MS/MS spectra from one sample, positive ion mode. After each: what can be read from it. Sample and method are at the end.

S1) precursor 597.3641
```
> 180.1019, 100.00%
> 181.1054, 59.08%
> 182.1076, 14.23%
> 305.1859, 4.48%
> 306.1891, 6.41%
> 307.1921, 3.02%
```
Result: Tentatively Stercobilinogen, CCC1C(=O)NC(Cc2[nH]c(Cc3[nH]c(CC4NC(=O)C(C)C4CC)c(C)c3CCC(=O)O)c(CCC(=O)O)c2C)C1C (C33H48N4O6, [M+H]+). Class: Tetrapyrroles and derivatives. Confidence 0.70. RT 4.5 min.
Candidates for C33H48N4O6 [M+H]+, with the chance of each: Stercobilinogen, CCC1C(=O)NC(Cc2[nH]c(Cc3[nH]c(CC4NC(=O)C(C)C4CC)c(C)c3CCC(=O)O)c(CCC(=O)O)c2C)C1C, p=70%; none of these, p=30%
Fragment ions: 180.1019 C10H14NO2+; 305.1859 C17H25N2O3+

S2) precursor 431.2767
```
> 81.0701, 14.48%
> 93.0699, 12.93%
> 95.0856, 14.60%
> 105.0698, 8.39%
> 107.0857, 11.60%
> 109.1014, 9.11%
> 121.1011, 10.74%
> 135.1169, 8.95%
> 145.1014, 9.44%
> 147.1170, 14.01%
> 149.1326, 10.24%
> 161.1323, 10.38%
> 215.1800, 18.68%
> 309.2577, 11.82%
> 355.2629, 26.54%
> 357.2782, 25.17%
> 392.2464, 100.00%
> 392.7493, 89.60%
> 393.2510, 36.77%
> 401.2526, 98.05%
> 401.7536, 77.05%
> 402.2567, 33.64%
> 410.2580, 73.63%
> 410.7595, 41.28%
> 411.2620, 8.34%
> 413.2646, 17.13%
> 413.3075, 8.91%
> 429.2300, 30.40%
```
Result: Low-mass fragments fit 161.1323 C12H17+, 149.1326 C11H17+, 147.1170 C11H15+, 145.1014 C11H13+, 135.1169 C10H15+, 121.1011 C9H13+, 109.1014 C8H13+, 107.0857 C8H11+, 105.0698 C8H9+, 95.0856 C7H11+, 93.0699 C7H9+, 81.0701 C6H9+. RT 4.6 min.

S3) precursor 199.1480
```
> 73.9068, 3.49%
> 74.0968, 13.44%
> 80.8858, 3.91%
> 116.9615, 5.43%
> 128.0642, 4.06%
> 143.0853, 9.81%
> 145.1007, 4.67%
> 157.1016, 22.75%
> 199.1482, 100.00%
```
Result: Composition C15H19+; not identified further. A better scan would help confirm this. Confidence 0.98. RT 4.7 min.
Fragment ions: 143.0853 C11H11+ (C4H8 lost); 145.1007 C11H13+ (C4H6 lost); 157.1016 C12H13+ (C3H6 lost); 199.1482 C15H19+ precursor

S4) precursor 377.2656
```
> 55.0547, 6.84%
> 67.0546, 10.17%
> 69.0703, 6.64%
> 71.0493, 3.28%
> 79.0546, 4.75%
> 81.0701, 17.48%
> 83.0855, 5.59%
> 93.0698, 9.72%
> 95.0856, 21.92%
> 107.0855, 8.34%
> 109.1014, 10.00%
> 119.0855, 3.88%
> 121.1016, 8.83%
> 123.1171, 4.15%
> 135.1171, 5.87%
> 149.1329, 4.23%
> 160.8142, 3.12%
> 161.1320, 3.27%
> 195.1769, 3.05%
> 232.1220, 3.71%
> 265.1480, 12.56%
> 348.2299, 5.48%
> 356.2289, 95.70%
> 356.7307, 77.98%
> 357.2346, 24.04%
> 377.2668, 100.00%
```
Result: Low-mass fragments fit 135.1171 C10H15+, 121.1016 C9H13+, 109.1014 C8H13+, 107.0855 C8H11+, 95.0856 C7H11+, 93.0698 C7H9+, 83.0855 C6H11+, 81.0701 C6H9+, 69.0703 C5H9+, 67.0546 C5H7+, 55.0547 C4H7+. RT 4.7 min.

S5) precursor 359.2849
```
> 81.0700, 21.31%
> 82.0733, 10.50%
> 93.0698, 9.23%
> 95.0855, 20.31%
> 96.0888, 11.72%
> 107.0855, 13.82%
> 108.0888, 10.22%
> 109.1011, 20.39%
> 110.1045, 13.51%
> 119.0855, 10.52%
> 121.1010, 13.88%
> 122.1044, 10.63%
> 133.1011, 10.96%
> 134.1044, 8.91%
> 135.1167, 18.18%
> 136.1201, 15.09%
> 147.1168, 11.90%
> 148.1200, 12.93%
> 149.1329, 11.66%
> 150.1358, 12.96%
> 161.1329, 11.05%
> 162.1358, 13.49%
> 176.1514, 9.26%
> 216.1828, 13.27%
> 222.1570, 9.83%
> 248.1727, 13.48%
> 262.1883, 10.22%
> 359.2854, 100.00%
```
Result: Low-mass fragments fit 149.1329 C11H17+, 147.1168 C11H15+, 135.1167 C10H15+, 133.1011 C10H13+, 121.1010 C9H13+, 119.0855 C9H11+, 109.1011 C8H13+, 107.0855 C8H11+, 95.0855 C7H11+, 93.0698 C7H9+, 81.0700 C6H9+. RT 4.9 min.

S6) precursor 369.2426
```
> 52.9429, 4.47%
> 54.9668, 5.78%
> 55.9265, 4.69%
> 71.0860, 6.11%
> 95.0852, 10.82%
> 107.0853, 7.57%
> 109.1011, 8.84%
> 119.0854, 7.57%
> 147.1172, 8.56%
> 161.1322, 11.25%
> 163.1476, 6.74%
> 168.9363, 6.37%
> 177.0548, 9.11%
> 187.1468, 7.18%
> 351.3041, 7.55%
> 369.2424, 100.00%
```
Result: Ion formula probably C24H33O3+. Confidence 0.77. RT 5.2 min.
Fragment ions: 71.0860 C5H11+; 95.0852 C7H11+; 107.0853 C8H11+; 109.1011 C8H13+; 119.0854 C9H11+; 147.1172 C11H15+; 161.1322 C12H17+; 163.1476 C12H19+; 177.0548 C10H9O3+; 369.2424 C24H33O3+ precursor

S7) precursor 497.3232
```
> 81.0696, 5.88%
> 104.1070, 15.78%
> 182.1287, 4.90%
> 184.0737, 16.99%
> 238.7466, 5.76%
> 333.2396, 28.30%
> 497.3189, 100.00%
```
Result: Low-mass fragments fit 104.1070 C5H14NO+, 81.0696 C6H9+. RT 5.3 min.

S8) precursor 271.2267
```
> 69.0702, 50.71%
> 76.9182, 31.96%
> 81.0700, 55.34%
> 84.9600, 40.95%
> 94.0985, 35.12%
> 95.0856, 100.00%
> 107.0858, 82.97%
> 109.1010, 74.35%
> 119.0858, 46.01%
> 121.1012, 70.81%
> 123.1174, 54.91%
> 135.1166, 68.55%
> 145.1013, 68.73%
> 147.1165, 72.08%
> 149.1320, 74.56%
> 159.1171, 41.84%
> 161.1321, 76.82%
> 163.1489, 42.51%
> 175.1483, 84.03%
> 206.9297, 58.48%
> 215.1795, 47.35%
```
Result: Ion formula probably C16H31O3+. Confidence 0.56. RT 5.4 min.
Fragment ions: 69.0702 C5H9+; 81.0700 C6H9+; 95.0856 C7H11+; 107.0858 C8H11+; 109.1010 C8H13+; 119.0858 C9H11+; 121.1012 C9H13+; 123.1174 C9H15+; 135.1166 C10H15+; 145.1013 C11H13+; 147.1165 C11H15+; 149.1320 C11H17+; 175.1483 C13H19+ (C3H12O3 lost)

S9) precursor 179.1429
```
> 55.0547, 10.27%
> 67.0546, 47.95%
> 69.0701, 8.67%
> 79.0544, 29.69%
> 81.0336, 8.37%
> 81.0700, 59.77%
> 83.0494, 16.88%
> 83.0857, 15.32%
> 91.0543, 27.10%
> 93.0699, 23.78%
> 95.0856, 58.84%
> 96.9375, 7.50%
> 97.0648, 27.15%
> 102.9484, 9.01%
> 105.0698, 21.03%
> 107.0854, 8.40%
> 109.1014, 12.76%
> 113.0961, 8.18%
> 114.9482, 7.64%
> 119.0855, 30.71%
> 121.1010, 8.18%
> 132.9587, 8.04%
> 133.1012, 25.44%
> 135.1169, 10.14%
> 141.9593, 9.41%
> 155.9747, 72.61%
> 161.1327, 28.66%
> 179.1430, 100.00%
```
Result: Composition C12H19O+; not identified further. Confidence 0.99. RT 5.5 min.
Fragment ions: 55.0547 C4H7+; 67.0546 C5H7+; 69.0701 C5H9+; 79.0544 C6H7+; 81.0336 C5H5O+ (C7H14 lost); 81.0700 C6H9+ (C6H10O lost); 83.0494 C5H7O+ (C7H12 lost); 83.0857 C6H11+ (C6H8O lost); 91.0543 C7H7+ (C5H12O lost); 93.0699 C7H9+ (C5H10O lost); 95.0856 C7H11+ (C5H8O lost); 97.0648 C6H9O+ (C6H10 lost); 105.0698 C8H9+ (C4H10O lost); 107.0854 C8H11+ (C4H8O lost); 109.1014 C8H13+ (C4H6O lost); 113.0961 C7H13O+ (C5H6 lost); 119.0855 C9H11+ (C3H8O lost); 121.1010 C9H13+ (C3H6O lost); 133.1012 C10H13+ (C2H6O lost); 135.1169 C10H15+ (C2H4O lost); 161.1327 C12H17+ (H2O lost); 179.1430 C12H19O+ precursor

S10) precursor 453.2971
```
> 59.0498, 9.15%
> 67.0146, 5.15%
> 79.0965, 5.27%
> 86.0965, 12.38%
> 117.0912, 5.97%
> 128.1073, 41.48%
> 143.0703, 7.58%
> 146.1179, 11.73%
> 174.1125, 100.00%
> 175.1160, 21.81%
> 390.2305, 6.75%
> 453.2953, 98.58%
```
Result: Low-mass fragments fit 146.1179 C7H16NO2+, 143.0703 C7H11O3+, 128.1073 C7H14NO+, 117.0912 C6H13O2+, 86.0965 C5H12N+, 59.0498 C3H7O+. RT 5.5 min.

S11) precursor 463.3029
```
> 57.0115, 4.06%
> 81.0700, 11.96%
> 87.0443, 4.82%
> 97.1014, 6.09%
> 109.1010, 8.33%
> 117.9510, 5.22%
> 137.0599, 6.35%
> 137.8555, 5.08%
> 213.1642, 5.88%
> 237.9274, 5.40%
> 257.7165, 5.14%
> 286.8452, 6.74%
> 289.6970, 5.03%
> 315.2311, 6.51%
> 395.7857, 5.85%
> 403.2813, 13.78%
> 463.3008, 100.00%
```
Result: Ion formula probably C25H44NaO6+. Confidence 0.72. RT 5.7 min.
Fragment ions: 81.0700 C6H9+; 87.0443 C4H7O2+; 97.1014 C7H13+; 109.1010 C8H13+; 137.0599 C8H9O2+; 213.1642 C16H21+; 315.2311 C19H32NaO2+; 403.2813 C23H40NaO4+ (C2H4O2 lost); 463.3008 C25H44NaO6+ precursor

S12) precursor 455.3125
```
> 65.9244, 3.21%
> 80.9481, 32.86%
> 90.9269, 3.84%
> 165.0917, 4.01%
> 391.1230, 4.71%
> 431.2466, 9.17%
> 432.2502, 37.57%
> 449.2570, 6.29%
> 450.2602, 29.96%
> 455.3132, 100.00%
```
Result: Composition C27H44NaO4+; not identified further. This ion alone may not settle the call. Some main peaks are unassigned, so the spectrum may be mixed. RT 5.8 min.

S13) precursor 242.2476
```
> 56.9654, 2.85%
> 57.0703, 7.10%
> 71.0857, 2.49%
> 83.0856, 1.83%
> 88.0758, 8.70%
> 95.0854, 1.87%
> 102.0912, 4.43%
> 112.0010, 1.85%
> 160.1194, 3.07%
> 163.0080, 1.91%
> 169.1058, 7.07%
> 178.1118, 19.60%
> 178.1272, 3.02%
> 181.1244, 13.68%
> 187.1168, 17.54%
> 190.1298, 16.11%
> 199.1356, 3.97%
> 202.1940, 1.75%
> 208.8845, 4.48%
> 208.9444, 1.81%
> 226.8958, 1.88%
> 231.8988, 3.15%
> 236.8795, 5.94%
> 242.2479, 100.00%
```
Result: Composition C15H32NO+; not identified further. A better scan would help confirm this. RT 6.0 min.

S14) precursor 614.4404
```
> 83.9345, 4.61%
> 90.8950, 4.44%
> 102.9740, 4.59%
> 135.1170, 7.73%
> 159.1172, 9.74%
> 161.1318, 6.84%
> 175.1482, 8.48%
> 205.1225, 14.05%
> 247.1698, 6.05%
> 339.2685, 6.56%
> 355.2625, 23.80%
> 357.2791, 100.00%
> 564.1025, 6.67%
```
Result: Tentative formulas, best first: C37H60NO6+ (score 0.67, explains 80%). Under C37H60NO6+: peaks explained: 357.2791 C24H37O2+, 355.2625 C24H35O2+, 339.2685 C24H35O+, 247.1698 C16H23O2+, 205.1225 C13H17O2+, 175.1482 C13H19+, 161.1318 C12H17+, 159.1172 C12H15+, 135.1170 C10H15+. RT 6.1 min.

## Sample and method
Organism: Homo sapiens
MS platform: Q Exactive
This injection: time: 14 days before diet; clinical group: rheumatoid arthritis; material: feces; treatment: Rox diet
Project: Pilot Data - Human Rheumatoid arthritis
